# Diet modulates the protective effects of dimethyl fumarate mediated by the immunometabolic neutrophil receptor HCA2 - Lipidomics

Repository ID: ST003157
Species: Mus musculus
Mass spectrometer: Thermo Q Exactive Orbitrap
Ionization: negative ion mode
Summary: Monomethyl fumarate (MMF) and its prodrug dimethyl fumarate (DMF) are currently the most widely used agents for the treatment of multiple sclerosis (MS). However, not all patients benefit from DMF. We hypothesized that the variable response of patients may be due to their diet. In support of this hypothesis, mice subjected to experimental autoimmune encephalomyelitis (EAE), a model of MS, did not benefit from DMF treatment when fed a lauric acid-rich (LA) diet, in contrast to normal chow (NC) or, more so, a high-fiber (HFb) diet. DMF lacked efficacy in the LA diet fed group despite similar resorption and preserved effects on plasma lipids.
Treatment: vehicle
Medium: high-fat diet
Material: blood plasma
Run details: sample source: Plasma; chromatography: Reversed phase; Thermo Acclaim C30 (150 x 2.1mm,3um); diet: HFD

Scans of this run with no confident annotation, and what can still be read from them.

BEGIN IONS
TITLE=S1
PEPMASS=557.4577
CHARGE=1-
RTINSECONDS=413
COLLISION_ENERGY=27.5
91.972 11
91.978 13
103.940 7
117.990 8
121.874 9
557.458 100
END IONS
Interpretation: Composition C36H61O4-; not identified further. A better scan would help confirm this.

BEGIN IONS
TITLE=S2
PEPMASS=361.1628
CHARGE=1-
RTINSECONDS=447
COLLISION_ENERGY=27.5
58.988 7
91.974 16
220.147 11
221.155 51 C14H21O2- (C4H5NaO4 lost)
236.107 100
293.177 32 C17H25O4- (CHNaO2 lost)
361.163 10 C18H26NaO6- (precursor)
END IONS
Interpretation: C18H26NaO6-; most likely C17H26O4 as [M-H+HCOONa]-. No structure assigned. Another ion of the same compound would help confirm this.

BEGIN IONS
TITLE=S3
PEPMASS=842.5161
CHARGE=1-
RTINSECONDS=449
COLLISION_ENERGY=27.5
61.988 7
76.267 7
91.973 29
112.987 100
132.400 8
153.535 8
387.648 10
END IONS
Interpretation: Composition C42H78NNaO12P-; not identified further. Another ion of the same compound would help confirm this.

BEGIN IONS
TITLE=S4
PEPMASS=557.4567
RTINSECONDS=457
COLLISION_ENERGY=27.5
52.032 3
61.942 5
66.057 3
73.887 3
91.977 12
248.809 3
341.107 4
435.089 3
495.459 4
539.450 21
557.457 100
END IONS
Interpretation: C36H61O4-; most likely C36H62O4 as [M-H]-. No structure assigned.

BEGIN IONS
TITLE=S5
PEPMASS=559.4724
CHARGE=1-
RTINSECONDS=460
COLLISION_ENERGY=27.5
52.963 1
90.992 1
91.975 13
346.917 2
497.472 10 C35H61O- (CH2O3 lost)
514.317 2
541.462 21 C36H61O3- (H2O lost)
559.473 100 C36H63O4- (precursor)
END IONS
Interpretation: [M-H]- of C36H64O4; a weak lead is CCCCCCC1C=CC(CCCCCCCC(=O)O)C(C=CCCCCCCCC(=O)O)C1CCCCCC or something close to it.
Candidates for C36H64O4 [M-H]-, with the chance of each: CCCCCCC1C=CC(CCCCCCCC(=O)O)C(C=CCCCCCCCC(=O)O)C1CCCCCC (6%); CCCCCC1C=CC(CCCCCCCCC(=O)O)C(C=CCCCCCCCCC(=O)O)C1CCCCC (6%); CCCCCC=CCC1C(CCCCCC)C=CC(CCCCCCCC(=O)O)C1CCCCCCCC(=O)O (6%); CCCCCC=CC1C(CCCCC)C=CC(CCCCCCCCC(=O)O)C1CCCCCCCCC(=O)O (4%); CCCCCCC=CC1C(CCCCCCCC(=O)O)C=CC(CCCCCC)C1CCCCCCCC(=O)O (4%); something else (74%)

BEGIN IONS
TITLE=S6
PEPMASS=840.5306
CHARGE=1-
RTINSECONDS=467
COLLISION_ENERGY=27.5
91.977 52
119.024 11
221.984 12
261.987 13
279.233 59 C18H31O2-
303.234 100 C20H31O2-
END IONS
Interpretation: Tentative composition C46H80ClNO8P-.

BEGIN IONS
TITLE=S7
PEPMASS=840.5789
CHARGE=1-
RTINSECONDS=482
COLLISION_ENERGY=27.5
59.014 6 C2H3O2-
91.972 7
91.978 8
259.242 7 C19H31-
279.233 100 C18H31O2-
280.028 4
303.234 20 C20H31O2-
321.980 4
329.249 7 C22H33O2-
395.122 4
565.963 4
580.065 3
760.647 3
END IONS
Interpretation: Tentative composition C46H83NO10P-. A better scan would help confirm this.

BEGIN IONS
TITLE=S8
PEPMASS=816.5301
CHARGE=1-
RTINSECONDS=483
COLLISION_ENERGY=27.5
71.088 4
91.971 10
91.977 34
104.925 4
132.860 4
138.145 4
279.233 100 C18H31O2-
303.233 14 C20H31O2-
305.248 15 C20H33O2-
610.669 5
END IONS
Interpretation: C44H80ClNO8P-; most likely C44H80NO8P as [M+Cl]-. No structure assigned.
